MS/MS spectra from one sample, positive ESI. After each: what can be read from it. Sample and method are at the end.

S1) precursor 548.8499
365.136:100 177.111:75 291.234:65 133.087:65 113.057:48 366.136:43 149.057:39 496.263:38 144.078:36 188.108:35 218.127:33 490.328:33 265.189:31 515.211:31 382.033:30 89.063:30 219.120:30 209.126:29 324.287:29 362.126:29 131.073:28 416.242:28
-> Small ions: 133.087 C6H13O3+. Commonly read as 133.087 (polyethylene glycol unit), though other structures fit. tR 432 s.

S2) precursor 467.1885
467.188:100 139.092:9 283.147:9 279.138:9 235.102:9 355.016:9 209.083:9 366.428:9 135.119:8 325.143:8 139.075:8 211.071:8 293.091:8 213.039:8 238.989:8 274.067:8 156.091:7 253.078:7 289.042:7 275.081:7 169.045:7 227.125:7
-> Tentative composition C21H32NaO10+. This scan alone may not settle the call. tR 202 s.

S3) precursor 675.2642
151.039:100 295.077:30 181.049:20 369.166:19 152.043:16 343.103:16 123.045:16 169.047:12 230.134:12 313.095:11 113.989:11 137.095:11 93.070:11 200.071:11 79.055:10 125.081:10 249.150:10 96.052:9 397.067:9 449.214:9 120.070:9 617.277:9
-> Tentative composition C34H43O14+. This scan alone may not settle the call. Estimated probability 0.79. tR 262 s.

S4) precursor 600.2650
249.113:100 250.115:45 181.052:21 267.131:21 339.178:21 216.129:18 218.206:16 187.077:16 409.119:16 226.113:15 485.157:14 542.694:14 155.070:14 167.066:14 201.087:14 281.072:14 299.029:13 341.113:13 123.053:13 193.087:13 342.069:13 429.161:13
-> Ion formula C28H42NO13+; adduct and structure open. This scan alone may not settle the call. tR 214 s.

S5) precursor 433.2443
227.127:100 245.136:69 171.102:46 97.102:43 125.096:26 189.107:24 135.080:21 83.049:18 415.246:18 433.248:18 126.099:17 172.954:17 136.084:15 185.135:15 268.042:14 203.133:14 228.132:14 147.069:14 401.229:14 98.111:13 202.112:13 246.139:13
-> Tentative composition C21H37O9+. tR 315 s.

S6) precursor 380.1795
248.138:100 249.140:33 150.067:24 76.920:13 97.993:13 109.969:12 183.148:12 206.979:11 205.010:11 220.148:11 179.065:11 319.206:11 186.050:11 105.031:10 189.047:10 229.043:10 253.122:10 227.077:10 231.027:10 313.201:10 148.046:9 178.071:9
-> Losses from the precursor: C5H8O4 to 248.138. Tentative composition C18H26N3O6+. This scan alone may not settle the call. Estimated probability 0.81. tR 236 s.
Chance of each structure for C18H25N3O6 [M+H]+: CCCCCC(=O)Cc1cnc2ccn(C3OC(CO)C(O)C3O)c(=O)n12 (0.21); other (0.79)

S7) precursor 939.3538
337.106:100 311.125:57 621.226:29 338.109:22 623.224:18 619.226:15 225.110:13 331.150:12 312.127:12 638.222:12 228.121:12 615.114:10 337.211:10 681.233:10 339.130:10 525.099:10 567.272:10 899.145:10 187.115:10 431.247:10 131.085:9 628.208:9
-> Small ions: 131.085 C10H11+. tR 389 s.

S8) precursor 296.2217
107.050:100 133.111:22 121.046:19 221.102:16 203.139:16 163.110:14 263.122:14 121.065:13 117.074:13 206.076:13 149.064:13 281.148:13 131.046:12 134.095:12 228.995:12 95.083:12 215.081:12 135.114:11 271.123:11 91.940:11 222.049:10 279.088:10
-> Ion formula C17H30NO3+; adduct and structure open. Some main peaks are unassigned, so the spectrum may be mixed. tR 396 s.

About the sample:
Species: Mus musculus
Mass spectrometer: maXis
Health: healthy
Genotype: specific pathogen free
Sex: female
Method: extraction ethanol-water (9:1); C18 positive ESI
Extract: ethanol-water (9:1)
Data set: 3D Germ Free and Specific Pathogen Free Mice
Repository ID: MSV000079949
